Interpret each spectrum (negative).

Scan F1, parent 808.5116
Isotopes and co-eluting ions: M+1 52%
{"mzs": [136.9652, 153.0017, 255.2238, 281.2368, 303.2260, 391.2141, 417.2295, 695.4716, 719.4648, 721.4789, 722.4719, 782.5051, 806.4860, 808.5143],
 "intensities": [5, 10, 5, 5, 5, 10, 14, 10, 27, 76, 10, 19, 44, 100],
 "assignment": ["C2H2O5P-", "", "", "", "", "", "", "", "", "", "", "", "", "C42H76NNaO10P- precursor"]}
Assignment: Likely the lipid PS 36:2 (C42H78NO10P, [M+Na-2H]-). Another ion of the same compound would help confirm this. tR 3.3 min.

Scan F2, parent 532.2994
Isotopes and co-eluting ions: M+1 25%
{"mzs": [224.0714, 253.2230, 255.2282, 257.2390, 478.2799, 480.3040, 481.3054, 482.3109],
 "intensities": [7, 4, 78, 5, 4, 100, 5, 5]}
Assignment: Ion formula C24H50ClNO7P-; adduct and structure open. What was isolated is the M+2 isotope of that ion. tR 3.2 min.

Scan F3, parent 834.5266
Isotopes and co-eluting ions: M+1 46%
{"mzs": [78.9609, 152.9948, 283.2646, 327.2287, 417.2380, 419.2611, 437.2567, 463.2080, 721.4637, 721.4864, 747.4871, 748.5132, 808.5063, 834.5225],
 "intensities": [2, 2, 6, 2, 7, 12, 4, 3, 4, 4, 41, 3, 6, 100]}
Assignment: Ion formula probably C46H77NO10P-. tR 3.2 min.

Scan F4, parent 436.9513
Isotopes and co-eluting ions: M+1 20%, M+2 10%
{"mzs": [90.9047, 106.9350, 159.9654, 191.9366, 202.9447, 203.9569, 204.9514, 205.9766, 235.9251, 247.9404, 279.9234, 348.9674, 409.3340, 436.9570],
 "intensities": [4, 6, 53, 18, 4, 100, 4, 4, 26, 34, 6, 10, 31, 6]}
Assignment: Reads as inorganic or metal-containing ion. tR 3.2 min.

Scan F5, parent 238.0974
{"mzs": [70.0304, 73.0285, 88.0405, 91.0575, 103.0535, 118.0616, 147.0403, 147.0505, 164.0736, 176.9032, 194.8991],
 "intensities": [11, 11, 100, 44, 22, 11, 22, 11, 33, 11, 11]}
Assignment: Fragments with one fitting formula: 88.0405 C3H6NO2-, 73.0285 C3H5O2-, 70.0304 C3H4NO-. No confident formula. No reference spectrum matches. tR 3.2 min.

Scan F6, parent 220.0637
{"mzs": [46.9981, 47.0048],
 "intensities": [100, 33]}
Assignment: Ion formula C8H14NO4S-; adduct and structure open. This scan alone may not settle the call. Much of the strong signal is not assigned to this ion. tR 3.1 min.

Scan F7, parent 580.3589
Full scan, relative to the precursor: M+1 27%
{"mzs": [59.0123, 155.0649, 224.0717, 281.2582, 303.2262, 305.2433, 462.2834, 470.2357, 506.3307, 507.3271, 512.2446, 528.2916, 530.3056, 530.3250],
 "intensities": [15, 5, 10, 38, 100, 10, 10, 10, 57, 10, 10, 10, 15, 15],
 "assignment": ["", "", "C14H10NO2-", "", "", "", "", "", "", "", "", "", "", "C27H49NO7P- (loss of CH6O2)"]}
Assignment: Likely the lipid LPC 18:1 (C26H52NO7P, [M+CH3COO]-). This scan alone may not settle the call. tR 3.1 min.

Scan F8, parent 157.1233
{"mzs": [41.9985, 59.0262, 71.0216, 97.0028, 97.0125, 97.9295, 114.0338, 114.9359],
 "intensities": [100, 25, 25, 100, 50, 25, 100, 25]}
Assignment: Likely formula C9H18O2 ([M-H]-, ion C9H17O2-). Much of the strong signal is not assigned to this ion. The spectrum may be mixed. tR 3.1 min.

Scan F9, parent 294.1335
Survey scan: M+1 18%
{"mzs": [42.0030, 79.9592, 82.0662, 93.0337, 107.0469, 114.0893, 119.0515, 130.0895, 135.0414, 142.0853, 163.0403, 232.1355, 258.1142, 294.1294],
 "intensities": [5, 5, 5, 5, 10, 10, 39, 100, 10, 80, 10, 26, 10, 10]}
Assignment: Likely formula C15H21NO5 ([M-H]-, ion C15H20NO5-). Much of the strong signal is not assigned to this ion. tR 3.2 min.

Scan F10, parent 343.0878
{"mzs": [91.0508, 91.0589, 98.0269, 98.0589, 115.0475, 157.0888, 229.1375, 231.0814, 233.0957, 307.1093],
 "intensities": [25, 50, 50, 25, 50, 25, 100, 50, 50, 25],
 "assignment": ["C2H7N2O2-", "C4H11S-", "", "", "", "", "", "C9H15N2O3S-", "", "C15H19N2O3S- (loss of HCl)"]}
Assignment: Ion formula probably C15H20ClN2O3S-. tR 3.1 min.

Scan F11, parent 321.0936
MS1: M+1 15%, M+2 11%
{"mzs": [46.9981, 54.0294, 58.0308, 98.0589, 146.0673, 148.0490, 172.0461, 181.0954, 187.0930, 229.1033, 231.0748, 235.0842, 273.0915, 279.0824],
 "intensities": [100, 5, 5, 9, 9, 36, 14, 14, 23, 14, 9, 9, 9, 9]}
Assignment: Ion formula C12H21N2O4S2-; adduct and structure open. Much of the strong signal is not assigned to this ion. tR 3.2 min.

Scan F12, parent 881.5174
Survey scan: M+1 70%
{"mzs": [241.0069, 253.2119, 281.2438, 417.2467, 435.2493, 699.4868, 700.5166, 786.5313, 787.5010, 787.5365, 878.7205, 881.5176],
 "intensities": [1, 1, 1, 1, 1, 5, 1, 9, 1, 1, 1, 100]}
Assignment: Tentatively the lipid PI 38:6 (C47H79O13P, [M-H]-). tR 3.3 min.

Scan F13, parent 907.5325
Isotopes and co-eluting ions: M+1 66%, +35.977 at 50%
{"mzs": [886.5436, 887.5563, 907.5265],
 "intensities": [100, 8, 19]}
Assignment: Ion formula probably C49H80O13P-. This scan alone may not settle the call. Much of the strong signal is not assigned to this ion. tR 3.3 min.

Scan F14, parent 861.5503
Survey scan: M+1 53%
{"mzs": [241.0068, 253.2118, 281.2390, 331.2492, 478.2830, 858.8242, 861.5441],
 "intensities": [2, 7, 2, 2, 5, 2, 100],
 "assignment": ["", "", "", "C18H35O5-", "", "", "C45H82O13P- precursor"]}
Assignment: Ion formula probably C45H82O13P-. tR 3.2 min.

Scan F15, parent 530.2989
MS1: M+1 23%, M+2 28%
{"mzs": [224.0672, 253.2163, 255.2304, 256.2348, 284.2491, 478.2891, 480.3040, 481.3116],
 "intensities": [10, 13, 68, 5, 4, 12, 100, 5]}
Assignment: Ion formula C24H50ClNO7P-; adduct and structure open. tR 3.2 min.

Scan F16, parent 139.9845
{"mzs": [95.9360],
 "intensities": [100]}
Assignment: Ion formula probably C2H6NO2S2-. This scan alone may not settle the call. Much of the strong signal is not assigned to this ion. tR 3.2 min.

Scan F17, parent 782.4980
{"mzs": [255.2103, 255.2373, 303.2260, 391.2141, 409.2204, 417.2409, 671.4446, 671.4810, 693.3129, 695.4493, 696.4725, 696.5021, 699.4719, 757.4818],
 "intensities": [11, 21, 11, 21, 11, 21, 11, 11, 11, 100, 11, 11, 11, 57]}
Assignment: Ion formula probably C42H73NO10P-. tR 3.3 min.

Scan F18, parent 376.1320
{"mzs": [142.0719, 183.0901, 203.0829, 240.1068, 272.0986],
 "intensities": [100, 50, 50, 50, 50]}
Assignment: Ion formula probably C21H18N3O4-. This scan alone may not settle the call. Much of the strong signal is not assigned to this ion. tR 3.1 min.

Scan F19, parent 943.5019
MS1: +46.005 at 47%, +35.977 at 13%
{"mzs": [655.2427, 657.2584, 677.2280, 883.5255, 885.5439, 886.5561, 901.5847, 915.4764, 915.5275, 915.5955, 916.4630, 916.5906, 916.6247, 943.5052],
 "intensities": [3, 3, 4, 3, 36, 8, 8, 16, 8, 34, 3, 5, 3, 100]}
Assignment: Ion formula probably C49H81ClO13P-. Another ion of the same compound would help confirm this. tR 3.3 min.

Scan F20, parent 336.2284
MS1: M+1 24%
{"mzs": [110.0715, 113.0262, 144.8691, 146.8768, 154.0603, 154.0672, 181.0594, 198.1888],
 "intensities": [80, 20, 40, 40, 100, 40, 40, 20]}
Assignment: Ion formula probably C18H30N3O3-. Much of the strong signal is not assigned to this ion. tR 3.2 min.

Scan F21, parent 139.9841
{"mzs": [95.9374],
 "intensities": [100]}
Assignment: Ion formula probably C2H6NO2S2-. This scan alone may not settle the call. Much of the strong signal is not assigned to this ion. tR 3.3 min.

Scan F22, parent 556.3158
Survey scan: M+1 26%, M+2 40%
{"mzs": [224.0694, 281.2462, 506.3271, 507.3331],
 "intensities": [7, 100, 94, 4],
 "assignment": ["", "C18H33O2-", "", ""]}
Assignment: Tentatively the lipid LPC 18:1 (C26H52NO7P, [M+Cl]-). tR 3.1 min.

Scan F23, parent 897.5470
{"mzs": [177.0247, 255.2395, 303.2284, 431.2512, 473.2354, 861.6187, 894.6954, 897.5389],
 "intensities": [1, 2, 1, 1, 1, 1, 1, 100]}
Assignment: Ion formula probably C46H83NaO13P-. Another ion of the same compound would help confirm this. tR 3.3 min.

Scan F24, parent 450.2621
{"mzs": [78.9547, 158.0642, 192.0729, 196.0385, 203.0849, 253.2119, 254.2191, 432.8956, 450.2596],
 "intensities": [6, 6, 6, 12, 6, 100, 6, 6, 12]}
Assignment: Ion formula C21H41NO7P-; adduct and structure open. This scan alone may not settle the call. tR 3.3 min.

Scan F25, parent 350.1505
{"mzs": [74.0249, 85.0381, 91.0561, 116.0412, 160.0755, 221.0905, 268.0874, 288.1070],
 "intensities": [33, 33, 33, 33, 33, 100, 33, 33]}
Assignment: Ion formula probably C20H20N3O3-. Much of the strong signal is not assigned to this ion. tR 3.2 min.

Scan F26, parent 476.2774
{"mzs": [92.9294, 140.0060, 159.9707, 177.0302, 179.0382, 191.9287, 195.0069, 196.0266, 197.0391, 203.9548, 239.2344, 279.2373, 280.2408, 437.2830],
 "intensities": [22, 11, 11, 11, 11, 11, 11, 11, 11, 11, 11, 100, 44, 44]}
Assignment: Ion formula C23H43NO7P-; adduct and structure open. tR 3.2 min.

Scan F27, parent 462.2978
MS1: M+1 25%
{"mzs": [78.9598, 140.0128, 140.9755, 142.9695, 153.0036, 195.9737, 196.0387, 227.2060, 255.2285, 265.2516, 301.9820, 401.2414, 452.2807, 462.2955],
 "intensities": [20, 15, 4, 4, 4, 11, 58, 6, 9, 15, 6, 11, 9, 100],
 "assignment": ["O3P-", "", "", "", "", "", "", "", "", "C18H33O-", "", "", "", "C23H45NO6P- precursor"]}
Assignment: Ion formula C23H45NO6P-; adduct and structure open. This scan alone may not settle the call. tR 3.1 min.

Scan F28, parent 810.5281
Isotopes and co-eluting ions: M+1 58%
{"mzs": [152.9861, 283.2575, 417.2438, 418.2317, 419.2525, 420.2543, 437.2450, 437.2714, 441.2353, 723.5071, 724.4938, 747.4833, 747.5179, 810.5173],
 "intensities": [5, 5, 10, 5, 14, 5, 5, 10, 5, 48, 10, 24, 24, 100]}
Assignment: Ion formula C44H77NO10P-; adduct and structure open. tR 3.3 min.

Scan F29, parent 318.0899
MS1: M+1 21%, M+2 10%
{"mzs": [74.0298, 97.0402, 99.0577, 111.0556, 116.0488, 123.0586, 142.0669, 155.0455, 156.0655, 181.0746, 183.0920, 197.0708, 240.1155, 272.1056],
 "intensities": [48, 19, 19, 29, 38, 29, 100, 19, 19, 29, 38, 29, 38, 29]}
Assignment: Fragments with one fitting formula: 142.0669 C10H8N-, 99.0577 C4H7N2O-. No confident formula. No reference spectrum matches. tR 3.1 min.

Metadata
Sample origin: Homo sapiens
Instrument: ABI Sciex 6600 TripleTOF
Study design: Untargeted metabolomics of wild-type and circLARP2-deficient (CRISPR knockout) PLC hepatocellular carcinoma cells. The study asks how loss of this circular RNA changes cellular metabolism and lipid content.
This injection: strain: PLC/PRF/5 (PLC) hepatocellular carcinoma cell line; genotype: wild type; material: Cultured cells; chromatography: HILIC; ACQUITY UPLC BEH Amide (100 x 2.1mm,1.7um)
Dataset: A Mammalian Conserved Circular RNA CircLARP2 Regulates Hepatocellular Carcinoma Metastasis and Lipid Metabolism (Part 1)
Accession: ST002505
